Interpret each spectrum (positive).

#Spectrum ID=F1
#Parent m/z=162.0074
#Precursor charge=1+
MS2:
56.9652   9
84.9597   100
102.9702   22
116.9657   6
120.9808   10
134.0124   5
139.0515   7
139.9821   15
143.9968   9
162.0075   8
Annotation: Reads as metal adduct ion. Estimated probability 0.64. Retention time: 101 s.

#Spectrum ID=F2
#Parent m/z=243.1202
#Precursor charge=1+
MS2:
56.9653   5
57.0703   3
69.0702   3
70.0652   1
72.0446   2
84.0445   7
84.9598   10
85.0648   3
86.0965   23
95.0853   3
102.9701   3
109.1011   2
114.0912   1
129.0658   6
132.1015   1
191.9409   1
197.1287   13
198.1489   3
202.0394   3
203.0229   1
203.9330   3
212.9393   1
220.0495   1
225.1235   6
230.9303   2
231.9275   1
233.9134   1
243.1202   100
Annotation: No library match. No confident formula. By mass alone: 114.0912 C6H12NO+, 86.0965 C5H12N+, 85.0648 C5H9O+, 84.0445 C4H6NO+, 72.0446 C3H6NO+, 70.0652 C4H8N+, 69.0702 C5H9+, 57.0703 C4H9+. Commonly read as 86.0965 (leucine or isoleucine immonium), 84.0445 (glutamate or glutamine fragment), though other structures fit. Retention time: 95 s.

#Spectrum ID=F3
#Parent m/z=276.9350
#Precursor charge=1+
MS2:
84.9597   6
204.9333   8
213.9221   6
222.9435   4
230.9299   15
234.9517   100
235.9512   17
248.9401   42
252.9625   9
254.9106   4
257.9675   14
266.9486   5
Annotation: Reads as inorganic or metal-containing ion. Estimated probability 0.80. Retention time: 100 s.

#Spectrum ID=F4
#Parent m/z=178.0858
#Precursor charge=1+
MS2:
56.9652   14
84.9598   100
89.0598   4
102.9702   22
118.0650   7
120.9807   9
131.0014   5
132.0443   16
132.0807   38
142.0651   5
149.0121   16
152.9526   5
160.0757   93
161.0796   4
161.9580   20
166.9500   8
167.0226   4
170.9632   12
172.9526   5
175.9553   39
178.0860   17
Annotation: C10H12NO2+; most likely C10H11NO2 as [M+H]+. No structure assigned. Some main peaks are unassigned, so the spectrum may be mixed. Retention time: 94 s.

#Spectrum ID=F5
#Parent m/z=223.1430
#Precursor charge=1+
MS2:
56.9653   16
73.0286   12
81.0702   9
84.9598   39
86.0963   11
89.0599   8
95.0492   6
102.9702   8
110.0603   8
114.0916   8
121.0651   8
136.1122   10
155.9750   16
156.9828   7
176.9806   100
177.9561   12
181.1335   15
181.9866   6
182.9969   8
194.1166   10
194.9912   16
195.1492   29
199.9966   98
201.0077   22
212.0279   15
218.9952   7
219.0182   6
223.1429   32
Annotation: Best ion formula, uncertain: C12H19N2O2+. A better scan would help confirm this. Some main peaks are unassigned, so the spectrum may be mixed. Retention time: 100 s.

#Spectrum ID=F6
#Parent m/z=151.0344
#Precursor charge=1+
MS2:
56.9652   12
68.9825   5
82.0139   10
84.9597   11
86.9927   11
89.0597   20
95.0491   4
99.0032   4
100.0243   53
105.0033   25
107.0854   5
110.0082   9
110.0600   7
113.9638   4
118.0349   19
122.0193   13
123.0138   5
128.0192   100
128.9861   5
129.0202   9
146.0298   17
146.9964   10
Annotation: Reads as magnesium adduct ion (MgC5H7N2O2+). A better scan would help confirm this. Estimated probability 0.71. Retention time: 95 s.

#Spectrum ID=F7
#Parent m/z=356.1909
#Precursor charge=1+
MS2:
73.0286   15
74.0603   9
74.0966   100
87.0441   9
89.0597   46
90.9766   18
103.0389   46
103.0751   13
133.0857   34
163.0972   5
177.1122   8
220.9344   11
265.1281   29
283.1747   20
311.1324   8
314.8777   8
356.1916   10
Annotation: Best ion formula, uncertain: C14H30NO9+. Estimated probability 0.68. Retention time: 91 s.
Peak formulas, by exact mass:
m/z 356.1916 precursor
m/z 311.1324 C12H23O9+ (loss of C2H7N)
m/z 283.1747 C12H27O7+ (loss of C2H3NO2)
m/z 265.1281 C11H21O7+ (loss of C3H9NO2)
m/z 177.1122 C8H17O4+ (loss of C6H13NO5)
m/z 163.0972 C7H15O4+ (loss of C7H15NO5)
m/z 103.0751 C5H11O2+
m/z 103.0389 C4H7O3+
m/z 89.0597 C4H9O2+
m/z 87.0441 C4H7O2+
m/z 73.0286 C3H5O2+

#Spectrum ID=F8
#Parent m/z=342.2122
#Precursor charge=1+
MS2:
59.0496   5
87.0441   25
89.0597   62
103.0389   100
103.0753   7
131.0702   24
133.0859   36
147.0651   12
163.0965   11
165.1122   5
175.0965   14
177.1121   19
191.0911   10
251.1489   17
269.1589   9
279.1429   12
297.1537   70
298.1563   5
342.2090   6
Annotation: Tentatively CCOC(=O)COCCOCCOCCOCCOCCO or a related isomer (C14H28O8, [M+NH4]+). Estimated probability 0.51. Retention time: 92 s.
Possible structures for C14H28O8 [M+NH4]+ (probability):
42% CCOC(=O)COCCOCCOCCOCCOCCO
58% something else
Peak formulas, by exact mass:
m/z 342.2090 precursor
m/z 297.1537 C12H25O8+ (loss of C2H7N)
m/z 279.1429 C12H23O7+ (loss of C2H9NO)
m/z 269.1589 C11H25O7+ (loss of C3H7NO)
m/z 251.1489 C11H23O6+ (loss of C3H9NO2)
m/z 177.1121 C8H17O4+ (loss of C6H15NO4)
m/z 175.0965 C8H15O4+ (loss of C6H17NO4)
m/z 165.1122 C7H17O4+ (loss of C7H15NO4)
m/z 163.0965 C7H15O4+ (loss of C7H17NO4)
m/z 147.0651 C6H11O4+ (loss of C8H21NO4)
m/z 131.0702 C6H11O3+
m/z 103.0753 C5H11O2+
m/z 103.0389 C4H7O3+
m/z 89.0597 C4H9O2+
m/z 87.0441 C4H7O2+
m/z 59.0496 C3H7O+

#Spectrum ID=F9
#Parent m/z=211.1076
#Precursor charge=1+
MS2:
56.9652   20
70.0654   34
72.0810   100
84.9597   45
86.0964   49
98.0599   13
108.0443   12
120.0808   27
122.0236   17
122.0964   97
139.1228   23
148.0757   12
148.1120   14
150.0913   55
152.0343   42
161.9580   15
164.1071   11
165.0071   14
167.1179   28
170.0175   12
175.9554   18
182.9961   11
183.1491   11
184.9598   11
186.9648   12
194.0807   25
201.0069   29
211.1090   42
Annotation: C10H15N2O3+; most likely C10H14N2O3 as [M+H]+. No structure assigned. Estimated probability 0.82. Retention time: 90 s.
Peak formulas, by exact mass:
m/z 211.1090 precursor
m/z 194.0807 C10H12NO3+ (loss of NH3)
m/z 167.1179 C9H15N2O+ (loss of CO2)
m/z 152.0343 C7H6NO3+ (loss of C3H9N)
m/z 150.0913 C9H12NO+ (loss of CH3NO2)
m/z 148.0757 C9H10NO+ (loss of CH5NO2)
m/z 139.1228 C8H15N2+ (loss of C2O3)
m/z 122.0964 C8H12N+ (loss of C2H3NO3)
m/z 122.0236 C6H4NO2+ (loss of C4H11NO)
m/z 120.0808 C8H10N+ (loss of C2H5NO3)
m/z 108.0443 C6H6NO+ (loss of C4H9NO2)
m/z 98.0599 C5H8NO+ (loss of C5H7NO2)
m/z 86.0964 C5H12N+ (loss of C5H3NO3)
m/z 72.0810 C4H10N+ (loss of C6H5NO3)
m/z 70.0654 C4H8N+ (loss of C6H7NO3)

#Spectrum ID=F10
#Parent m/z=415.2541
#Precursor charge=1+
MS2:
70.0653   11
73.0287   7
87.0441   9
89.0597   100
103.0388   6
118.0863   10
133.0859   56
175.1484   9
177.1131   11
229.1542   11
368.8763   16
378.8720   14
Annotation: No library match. No confident formula. By mass alone: 118.0863 C5H12NO2+, 103.0388 C4H7O3+, 89.0597 C4H9O2+, 87.0441 C4H7O2+, 73.0287 C3H5O2+, 70.0653 C4H8N+. Commonly read as 89.0597 (polyethylene glycol unit), though other structures fit. Retention time: 97 s.

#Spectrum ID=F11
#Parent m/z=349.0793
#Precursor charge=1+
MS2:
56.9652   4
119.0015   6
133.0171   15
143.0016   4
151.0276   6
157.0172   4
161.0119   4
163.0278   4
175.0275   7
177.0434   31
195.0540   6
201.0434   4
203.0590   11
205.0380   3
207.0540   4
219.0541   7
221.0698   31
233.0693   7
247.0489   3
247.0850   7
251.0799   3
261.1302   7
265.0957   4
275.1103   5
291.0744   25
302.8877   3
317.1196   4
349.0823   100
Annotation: Reads as calcium adduct ion (CaC12H21O9+). Estimated probability 0.79. Retention time: 100 s.

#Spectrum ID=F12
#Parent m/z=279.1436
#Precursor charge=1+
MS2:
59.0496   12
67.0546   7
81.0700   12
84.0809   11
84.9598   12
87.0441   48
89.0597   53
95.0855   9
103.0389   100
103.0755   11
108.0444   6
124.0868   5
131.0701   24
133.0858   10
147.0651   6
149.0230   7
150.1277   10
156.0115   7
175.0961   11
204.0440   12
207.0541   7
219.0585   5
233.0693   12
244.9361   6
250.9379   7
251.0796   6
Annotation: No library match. No confident formula. By mass alone: 150.1277 C10H16N+, 131.0701 C6H11O3+, 124.0868 C6H10N3+, 108.0444 C6H6NO+, 103.0755 C5H11O2+, 103.0389 C4H7O3+, 95.0855 C7H11+, 89.0597 C4H9O2+, 87.0441 C4H7O2+, 84.0809 C5H10N+, 81.0700 C6H9+, 67.0546 C5H7+, 59.0496 C3H7O+. Commonly read as 89.0597 (polyethylene glycol unit), though other structures fit. Retention time: 93 s.

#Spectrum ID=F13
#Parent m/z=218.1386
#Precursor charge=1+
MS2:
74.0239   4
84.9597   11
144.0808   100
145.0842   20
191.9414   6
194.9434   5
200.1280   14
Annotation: Best ion formula, uncertain: C10H20NO4+. Retention time: 99 s.

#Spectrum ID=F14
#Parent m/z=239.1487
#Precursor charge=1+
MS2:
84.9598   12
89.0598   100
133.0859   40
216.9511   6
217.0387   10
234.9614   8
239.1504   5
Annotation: Likely pentaethylene glycol, OCCOCCOCCOCCOCCO (C10H22O6, [M+H]+). Class: Organooxygen compounds. Estimated probability 0.86. Retention time: 91 s.
Possible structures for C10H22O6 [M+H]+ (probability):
86% pentaethylene glycol, OCCOCCOCCOCCOCCO
14% something else
Peak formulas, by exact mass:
m/z 239.1504 precursor
m/z 89.0598 C4H9O2+ from *CCOCCO

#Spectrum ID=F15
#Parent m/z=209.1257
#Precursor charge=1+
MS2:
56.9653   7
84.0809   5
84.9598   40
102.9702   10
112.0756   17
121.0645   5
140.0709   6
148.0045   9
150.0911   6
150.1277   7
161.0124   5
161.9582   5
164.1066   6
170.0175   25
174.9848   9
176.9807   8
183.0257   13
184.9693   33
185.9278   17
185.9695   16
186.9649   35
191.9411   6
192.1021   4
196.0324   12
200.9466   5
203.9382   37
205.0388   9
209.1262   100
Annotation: The ion is C9H18N2NaO2+. Another ion of the same compound would help confirm this. Some main peaks are unassigned, so the spectrum may be mixed. Retention time: 94 s.

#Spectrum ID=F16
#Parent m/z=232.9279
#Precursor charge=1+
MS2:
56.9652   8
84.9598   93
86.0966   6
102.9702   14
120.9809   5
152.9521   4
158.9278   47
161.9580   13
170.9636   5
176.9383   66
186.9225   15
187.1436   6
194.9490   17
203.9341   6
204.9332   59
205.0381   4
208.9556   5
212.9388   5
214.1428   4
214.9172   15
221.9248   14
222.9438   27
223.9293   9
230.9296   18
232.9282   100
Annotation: Reads as inorganic or metal-containing ion. Estimated probability 0.80. Retention time: 97 s.

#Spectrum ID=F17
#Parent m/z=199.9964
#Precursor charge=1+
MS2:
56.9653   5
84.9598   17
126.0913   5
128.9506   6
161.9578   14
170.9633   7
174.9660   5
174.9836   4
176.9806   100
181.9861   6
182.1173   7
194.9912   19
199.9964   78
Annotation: Reads as inorganic or metal-containing ion. Estimated probability 0.80. Retention time: 98 s.

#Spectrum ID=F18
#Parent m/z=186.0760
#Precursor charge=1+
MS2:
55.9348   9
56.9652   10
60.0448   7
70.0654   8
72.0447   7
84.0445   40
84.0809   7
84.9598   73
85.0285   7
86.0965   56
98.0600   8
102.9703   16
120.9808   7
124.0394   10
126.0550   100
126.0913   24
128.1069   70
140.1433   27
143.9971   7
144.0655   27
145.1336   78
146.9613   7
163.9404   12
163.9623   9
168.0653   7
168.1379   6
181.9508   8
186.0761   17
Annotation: The ion is C8H12NO4+. Retention time: 94 s.

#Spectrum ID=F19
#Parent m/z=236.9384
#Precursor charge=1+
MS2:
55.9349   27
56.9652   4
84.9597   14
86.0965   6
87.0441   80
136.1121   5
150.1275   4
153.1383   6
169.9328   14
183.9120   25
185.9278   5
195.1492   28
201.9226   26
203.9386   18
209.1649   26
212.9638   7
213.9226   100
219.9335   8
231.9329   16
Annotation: Reads as inorganic or metal-containing ion. Estimated probability 0.80. Retention time: 101 s.

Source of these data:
Species: Homo sapiens
Mass spectrometer: Q Exactive
Study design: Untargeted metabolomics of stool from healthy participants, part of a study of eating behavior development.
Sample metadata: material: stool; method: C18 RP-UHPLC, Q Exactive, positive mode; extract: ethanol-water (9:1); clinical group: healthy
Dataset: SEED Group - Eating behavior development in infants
